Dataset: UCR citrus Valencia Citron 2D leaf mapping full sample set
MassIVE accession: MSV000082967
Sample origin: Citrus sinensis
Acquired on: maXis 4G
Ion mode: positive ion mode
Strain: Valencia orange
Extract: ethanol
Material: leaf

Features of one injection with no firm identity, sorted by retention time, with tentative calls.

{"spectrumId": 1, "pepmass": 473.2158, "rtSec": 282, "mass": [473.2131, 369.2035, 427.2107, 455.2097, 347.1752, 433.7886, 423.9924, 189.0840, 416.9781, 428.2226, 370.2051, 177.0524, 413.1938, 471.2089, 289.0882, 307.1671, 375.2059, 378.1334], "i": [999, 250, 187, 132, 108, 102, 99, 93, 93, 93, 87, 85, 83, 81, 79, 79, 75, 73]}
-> Best ion formula, uncertain: C26H33O8+.

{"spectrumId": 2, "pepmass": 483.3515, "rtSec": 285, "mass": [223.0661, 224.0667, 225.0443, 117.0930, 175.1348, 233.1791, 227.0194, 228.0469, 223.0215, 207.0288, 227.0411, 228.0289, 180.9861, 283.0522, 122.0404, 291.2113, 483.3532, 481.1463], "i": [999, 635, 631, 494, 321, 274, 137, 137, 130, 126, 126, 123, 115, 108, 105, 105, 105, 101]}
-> Ion formula C24H51O9+; adduct and structure open. A better scan would help confirm this. Much of the strong signal is not assigned to this ion.

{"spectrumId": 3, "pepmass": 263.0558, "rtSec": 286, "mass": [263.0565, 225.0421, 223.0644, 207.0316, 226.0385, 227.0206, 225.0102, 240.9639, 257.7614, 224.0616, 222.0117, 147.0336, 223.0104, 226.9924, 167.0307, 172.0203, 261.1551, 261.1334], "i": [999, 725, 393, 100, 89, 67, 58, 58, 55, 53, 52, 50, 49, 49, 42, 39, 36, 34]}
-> Likely siloxane background ion.

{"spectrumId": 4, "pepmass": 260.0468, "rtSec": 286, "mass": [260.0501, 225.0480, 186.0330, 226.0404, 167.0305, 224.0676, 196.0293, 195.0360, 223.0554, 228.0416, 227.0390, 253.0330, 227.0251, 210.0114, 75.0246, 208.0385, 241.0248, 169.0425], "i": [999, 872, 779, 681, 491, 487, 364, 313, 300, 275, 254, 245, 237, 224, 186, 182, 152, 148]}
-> Best ion formula, uncertain: C12H10N3O2S+. A better scan would help confirm this. Much of the strong signal is not assigned to this ion.

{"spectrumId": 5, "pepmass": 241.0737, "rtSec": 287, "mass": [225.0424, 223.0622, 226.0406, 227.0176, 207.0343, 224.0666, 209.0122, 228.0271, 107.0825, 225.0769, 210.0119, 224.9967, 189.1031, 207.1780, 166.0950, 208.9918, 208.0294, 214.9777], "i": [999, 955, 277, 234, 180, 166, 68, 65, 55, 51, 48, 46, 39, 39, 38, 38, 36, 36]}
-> Likely siloxane background ion.

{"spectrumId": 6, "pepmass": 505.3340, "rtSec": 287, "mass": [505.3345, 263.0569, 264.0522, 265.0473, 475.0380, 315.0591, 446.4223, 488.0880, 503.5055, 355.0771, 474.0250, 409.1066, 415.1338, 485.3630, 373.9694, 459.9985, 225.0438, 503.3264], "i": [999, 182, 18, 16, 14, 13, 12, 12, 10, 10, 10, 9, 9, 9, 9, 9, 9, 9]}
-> Best ion formula, uncertain: C24H50NaO9+. Another ion of the same compound would help confirm this.

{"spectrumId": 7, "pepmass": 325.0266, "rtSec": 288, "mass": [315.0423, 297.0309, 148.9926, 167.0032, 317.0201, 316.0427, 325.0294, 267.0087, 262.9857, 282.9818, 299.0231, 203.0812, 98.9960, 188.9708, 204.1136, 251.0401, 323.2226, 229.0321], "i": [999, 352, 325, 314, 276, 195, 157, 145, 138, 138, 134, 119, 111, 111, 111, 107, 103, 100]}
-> Mass differences fit CO to 297.0309, C6H8O6 to 148.9926.

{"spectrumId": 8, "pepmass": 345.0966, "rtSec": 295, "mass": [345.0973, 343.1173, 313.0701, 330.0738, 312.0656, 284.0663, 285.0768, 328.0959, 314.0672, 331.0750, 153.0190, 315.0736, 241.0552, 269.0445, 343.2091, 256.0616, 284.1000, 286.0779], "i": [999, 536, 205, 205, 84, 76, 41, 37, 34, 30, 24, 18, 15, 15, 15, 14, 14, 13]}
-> Ion formula C18H17O7+; adduct and structure open. A better scan would help confirm this.

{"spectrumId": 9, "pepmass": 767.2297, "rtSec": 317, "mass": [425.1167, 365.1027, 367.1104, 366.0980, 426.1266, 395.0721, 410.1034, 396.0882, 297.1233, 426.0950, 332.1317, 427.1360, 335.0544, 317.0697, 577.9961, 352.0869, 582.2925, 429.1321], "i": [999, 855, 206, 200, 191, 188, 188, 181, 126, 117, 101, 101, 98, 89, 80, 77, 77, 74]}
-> Best ion formula, uncertain: C40H40NaO14+.
Annotated peaks: 297.1233 = C20H18NaO+ | 317.0697 = C9H17O12+

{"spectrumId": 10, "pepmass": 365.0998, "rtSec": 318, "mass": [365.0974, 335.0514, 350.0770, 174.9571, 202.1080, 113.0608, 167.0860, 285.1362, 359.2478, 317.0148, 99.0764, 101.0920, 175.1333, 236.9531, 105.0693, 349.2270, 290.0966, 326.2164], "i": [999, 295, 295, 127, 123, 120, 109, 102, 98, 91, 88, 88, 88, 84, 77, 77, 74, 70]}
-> Ion C19H18NaO6+, likely [M+Na]+ of C19H18O6; structure open.

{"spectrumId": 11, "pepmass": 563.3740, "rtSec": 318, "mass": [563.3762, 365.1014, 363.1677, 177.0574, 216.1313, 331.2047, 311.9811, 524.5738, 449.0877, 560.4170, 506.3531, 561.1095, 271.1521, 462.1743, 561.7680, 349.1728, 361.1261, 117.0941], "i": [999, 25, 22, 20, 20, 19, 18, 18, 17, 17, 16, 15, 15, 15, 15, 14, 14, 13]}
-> Ion formula C27H56NaO10+; adduct and structure open. Another ion of the same compound would help confirm this.

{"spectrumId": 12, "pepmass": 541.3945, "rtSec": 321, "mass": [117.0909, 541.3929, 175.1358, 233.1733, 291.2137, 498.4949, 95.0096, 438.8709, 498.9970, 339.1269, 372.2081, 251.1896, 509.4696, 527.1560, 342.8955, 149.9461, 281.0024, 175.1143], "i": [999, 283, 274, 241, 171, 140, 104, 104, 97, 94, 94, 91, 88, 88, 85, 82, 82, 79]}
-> Likely PPG (9), CC(O)COC(C)COC(C)COC(C)COC(C)COC(C)COC(C)COC(C)COC(C)CO (C27H56O10, [M+H]+). Class: Organooxygen compounds.
Structure candidates for C27H56O10 [M+H]+, most likely first: PPG (9), CC(O)COC(C)COC(C)COC(C)COC(C)COC(C)COC(C)COC(C)COC(C)CO: 83% | not listed: 17%
Annotated peaks: 117.0909 = C6H13O2+ | 233.1733 = C12H25O4+ | 291.2137 = C15H31O5+ | 541.3929 = C27H57O10+ precursor

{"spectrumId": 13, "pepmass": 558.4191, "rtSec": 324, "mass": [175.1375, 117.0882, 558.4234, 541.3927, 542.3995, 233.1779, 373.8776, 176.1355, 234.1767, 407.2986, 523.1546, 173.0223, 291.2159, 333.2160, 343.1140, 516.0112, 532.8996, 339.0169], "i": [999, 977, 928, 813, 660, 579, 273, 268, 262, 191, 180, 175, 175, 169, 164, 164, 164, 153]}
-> Best ion formula, uncertain: C27H60NO10+. Another ion of the same compound would help confirm this. Much of the strong signal is not assigned to this ion.

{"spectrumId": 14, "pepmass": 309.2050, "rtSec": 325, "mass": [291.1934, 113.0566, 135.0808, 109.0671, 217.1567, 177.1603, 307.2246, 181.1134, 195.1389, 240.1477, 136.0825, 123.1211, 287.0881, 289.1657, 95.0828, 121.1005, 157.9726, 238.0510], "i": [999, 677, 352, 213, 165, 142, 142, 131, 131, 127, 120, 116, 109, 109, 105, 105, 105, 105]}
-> Best ion formula, uncertain: C18H29O4+. Much of the strong signal is not assigned to this ion.

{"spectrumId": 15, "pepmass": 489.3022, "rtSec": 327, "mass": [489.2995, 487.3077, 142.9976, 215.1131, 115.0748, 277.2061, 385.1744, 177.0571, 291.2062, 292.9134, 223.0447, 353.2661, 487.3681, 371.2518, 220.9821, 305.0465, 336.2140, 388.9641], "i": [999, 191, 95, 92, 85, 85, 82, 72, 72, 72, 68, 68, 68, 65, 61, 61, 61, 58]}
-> Best ion formula, uncertain: C23H46NaO9+. Another ion of the same compound would help confirm this.

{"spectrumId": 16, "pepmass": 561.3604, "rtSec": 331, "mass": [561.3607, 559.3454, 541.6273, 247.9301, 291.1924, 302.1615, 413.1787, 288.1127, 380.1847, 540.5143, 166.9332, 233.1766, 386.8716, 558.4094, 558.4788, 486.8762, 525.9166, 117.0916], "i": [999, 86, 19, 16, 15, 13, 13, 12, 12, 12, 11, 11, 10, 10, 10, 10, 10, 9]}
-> Best ion formula, uncertain: C27H54NaO10+. Another ion of the same compound would help confirm this.

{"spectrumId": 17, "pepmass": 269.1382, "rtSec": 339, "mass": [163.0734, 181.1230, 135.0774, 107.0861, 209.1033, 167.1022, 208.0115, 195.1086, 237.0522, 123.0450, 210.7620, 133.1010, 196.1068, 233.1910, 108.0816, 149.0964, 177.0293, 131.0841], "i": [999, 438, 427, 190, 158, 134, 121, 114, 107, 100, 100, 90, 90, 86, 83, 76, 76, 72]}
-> Best ion formula, uncertain: C14H21O5+. Much of the strong signal is not assigned to this ion.

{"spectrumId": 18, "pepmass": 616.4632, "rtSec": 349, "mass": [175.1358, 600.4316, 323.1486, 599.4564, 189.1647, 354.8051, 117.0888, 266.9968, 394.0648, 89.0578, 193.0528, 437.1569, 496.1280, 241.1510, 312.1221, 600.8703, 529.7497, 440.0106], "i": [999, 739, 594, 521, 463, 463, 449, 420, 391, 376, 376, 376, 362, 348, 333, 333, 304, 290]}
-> Best ion formula, uncertain: C30H66NO11+. A better scan would help confirm this. Much of the strong signal is not assigned to this ion.

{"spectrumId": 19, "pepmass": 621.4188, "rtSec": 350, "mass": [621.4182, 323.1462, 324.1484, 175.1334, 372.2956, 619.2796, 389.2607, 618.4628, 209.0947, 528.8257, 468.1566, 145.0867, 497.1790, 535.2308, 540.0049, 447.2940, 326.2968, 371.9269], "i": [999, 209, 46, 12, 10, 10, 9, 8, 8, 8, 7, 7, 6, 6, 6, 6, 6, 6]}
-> [M+Na]+ of C30H62O11; a weak lead is PPG (10), CC(O)COC(C)COC(C)COC(C)COC(C)COC(C)COC(C)COC(C)COC(C)COC(C)CO or something close to it. Another ion of the same compound would help confirm this.
Annotated peaks: 175.1334 = C9H19O3+ | 621.4182 = C30H62NaO11+ precursor

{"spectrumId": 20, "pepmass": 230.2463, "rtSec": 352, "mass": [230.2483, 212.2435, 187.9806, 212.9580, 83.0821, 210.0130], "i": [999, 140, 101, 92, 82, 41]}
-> Best ion formula, uncertain: C14H32NO+. A better scan would help confirm this.

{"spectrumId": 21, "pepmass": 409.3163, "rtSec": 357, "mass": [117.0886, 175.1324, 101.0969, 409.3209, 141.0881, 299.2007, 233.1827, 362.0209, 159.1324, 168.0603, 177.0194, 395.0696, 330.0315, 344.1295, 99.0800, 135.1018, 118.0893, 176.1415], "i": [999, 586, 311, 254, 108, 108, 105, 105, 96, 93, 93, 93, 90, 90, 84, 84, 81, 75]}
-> Best ion formula, uncertain: C21H45O7+. Much of the strong signal is not assigned to this ion.

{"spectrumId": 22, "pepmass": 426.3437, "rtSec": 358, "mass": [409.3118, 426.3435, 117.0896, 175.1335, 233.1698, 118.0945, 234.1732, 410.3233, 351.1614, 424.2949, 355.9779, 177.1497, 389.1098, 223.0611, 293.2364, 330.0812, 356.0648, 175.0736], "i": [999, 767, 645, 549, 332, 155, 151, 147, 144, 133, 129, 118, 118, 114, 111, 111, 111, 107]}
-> Best ion formula, uncertain: C21H48NO7+. Another ion of the same compound would help confirm this.
Annotated peaks: 117.0896 = C6H13O2+ | 175.1335 = C9H19O3+ | 409.3118 = C21H45O7+ (loss of NH3) | 426.3435 = C21H48NO7+ precursor

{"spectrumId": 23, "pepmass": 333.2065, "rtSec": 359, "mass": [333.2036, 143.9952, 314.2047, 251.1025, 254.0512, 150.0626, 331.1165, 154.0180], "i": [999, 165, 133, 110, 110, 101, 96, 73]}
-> Best ion formula, uncertain: C20H29O4+.

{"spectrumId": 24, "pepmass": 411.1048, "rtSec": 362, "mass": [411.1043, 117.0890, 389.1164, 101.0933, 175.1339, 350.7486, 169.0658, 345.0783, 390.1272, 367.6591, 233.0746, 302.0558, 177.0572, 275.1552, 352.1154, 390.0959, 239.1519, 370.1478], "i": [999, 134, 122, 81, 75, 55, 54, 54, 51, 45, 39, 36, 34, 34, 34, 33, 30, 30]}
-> Best ion formula, uncertain: C20H20NaO8+. A better scan would help confirm this.

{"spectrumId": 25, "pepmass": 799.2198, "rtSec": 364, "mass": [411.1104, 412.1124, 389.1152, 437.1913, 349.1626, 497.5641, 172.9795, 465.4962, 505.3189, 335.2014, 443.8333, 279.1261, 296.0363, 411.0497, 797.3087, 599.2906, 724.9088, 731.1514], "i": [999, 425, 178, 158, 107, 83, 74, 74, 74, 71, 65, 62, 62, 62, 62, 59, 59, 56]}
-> Ion formula C40H40NaO16+; adduct and structure open. A better scan would help confirm this.
Structure candidates for C20H20O8 [2M+Na]+, most likely first: 5-Demethylnobiletin, COc1ccc(-c2cc(=O)c3c(O)c(OC)c(OC)c(OC)c3o2)cc1OC: 12% | not listed: 88%
Annotated peaks: 335.2014 = C23H27O2+ | 731.1514 = C35H32NaO16+ (loss of C5H8)
